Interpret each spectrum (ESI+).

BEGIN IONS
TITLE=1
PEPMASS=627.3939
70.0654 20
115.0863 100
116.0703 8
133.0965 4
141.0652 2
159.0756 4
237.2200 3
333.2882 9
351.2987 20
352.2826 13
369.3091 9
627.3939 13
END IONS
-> By mass alone: 116.0703 C5H10NO2+, 115.0863 C5H11N2O+, 70.0654 C4H8N+. Ranked ion formulas (unconfirmed): C29H60N2O10P+ (score 0.23, explains 100%). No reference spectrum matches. Observed at 1208 s.

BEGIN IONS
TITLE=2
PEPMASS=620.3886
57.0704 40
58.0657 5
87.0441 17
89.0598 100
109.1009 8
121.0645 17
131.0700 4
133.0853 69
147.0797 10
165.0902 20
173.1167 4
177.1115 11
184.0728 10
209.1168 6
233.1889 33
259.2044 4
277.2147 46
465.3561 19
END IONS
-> Ranked ion formulas (unconfirmed): C31H59NO9P+ (score 0.55, explains 95%). Top candidate: [M+H]+ of C31H58NO9P. Under C31H59NO9P+: peaks explained: 465.3561 C28H49O5+, 277.2147 C18H29O2+, 233.1889 C16H25O+, 209.1168 C12H17O3+, 184.0728 C5H15NO4P+, 173.1167 C9H17O3+, 165.0902 C10H13O2+, 147.0797 C10H11O+, 131.0700 C6H11O3+, 121.0645 C8H9O+, 109.1009 C8H13+, 87.0441 C4H7O2+, 58.0657 C3H8N+, 57.0704 C4H9+. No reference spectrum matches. Observed at 1212 s.

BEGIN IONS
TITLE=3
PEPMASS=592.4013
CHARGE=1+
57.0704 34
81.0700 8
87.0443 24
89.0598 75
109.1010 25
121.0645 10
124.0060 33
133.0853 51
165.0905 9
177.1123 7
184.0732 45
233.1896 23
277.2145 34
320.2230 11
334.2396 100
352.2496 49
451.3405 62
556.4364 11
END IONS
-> By mass alone: 133.0853 C6H13O3+, 121.0645 C8H9O+, 109.1010 C8H13+, 89.0598 C4H9O2+, 87.0443 C4H7O2+, 81.0700 C6H9+. Formula: undetermined. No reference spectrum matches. Observed at 1212 s.

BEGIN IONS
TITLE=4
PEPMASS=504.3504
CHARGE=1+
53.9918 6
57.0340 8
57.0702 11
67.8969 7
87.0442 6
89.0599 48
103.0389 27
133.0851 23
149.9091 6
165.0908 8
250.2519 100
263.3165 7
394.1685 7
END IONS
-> Best ion formula, uncertain: C26H50NO8+. Observed at 1226 s.
Peaks:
  250.2519 C17H32N+
  165.0908 C10H13O2+
  133.0851 C6H13O3+
  103.0389 C4H7O3+
  89.0599 C4H9O2+
  87.0442 C4H7O2+
  57.0702 C4H9+
  57.0340 C3H5O+

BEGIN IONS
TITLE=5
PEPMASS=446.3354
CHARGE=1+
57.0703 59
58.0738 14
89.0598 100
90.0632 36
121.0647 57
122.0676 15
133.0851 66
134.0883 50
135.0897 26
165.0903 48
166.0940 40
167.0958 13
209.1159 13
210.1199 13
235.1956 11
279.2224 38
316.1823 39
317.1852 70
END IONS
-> Best ion formula, uncertain: C24H46NO6+. The selected precursor is its M+2 isotope peak. Observed at 1229 s.

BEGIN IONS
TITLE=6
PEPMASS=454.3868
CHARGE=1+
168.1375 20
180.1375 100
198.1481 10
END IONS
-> Best ion formula, uncertain: C27H52NO4+. Observed at 1249 s.
Peaks:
  198.1481 C11H20NO2+
  180.1375 C11H18NO+
  168.1375 C10H18NO+

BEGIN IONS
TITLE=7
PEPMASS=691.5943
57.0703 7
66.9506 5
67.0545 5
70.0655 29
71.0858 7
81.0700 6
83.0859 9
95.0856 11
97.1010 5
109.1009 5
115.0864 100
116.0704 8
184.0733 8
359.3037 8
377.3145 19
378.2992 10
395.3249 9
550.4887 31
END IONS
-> [M+H]+ of C42H78N2O5; a weak lead is CCCCCC=CCC=CCCCCCCCCCC(=O)OC(CCCCCCCC)CCCCCCCC(=O)NC(CCCN)C(=O)O or something close to it. Observed at 1250 s.
Peaks:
  395.3249 C23H43N2O3+
  378.2992 C23H40NO3+
  377.3145 C23H41N2O2+
  359.3037 C23H39N2O+
  116.0704 C5H10NO2+
  115.0864 C5H11N2O+
  109.1009 C8H13+
  97.1010 C7H13+
  95.0856 C7H11+
  83.0859 C6H11+
  81.0700 C6H9+
  71.0858 C5H11+
  70.0655 C4H8N+
  67.0545 C5H7+
  57.0703 C4H9+

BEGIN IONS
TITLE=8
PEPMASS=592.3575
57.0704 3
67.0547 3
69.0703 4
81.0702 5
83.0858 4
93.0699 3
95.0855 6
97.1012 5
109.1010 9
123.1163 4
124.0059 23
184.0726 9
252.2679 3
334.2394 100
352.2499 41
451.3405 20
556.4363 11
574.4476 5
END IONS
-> The ion is C29H55NO9P+. A better scan would help confirm this. Observed at 1253 s.

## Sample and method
Sample origin: Exiguobacterium oxidotolerans
Mass spectrometer: Q Exactive Plus
Study design: Metabolite extracts of marine bacterial isolates from the Wadden Sea were submitted as reference data for microbeMASST. Each run is a different bacterial isolate, with no treatment comparison.
Preparation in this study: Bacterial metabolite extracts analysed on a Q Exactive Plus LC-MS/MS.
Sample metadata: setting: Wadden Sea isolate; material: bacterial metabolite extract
Title: microbeMASST submission MPI Bremen
Keywords: Bacteria, Metabolite extract
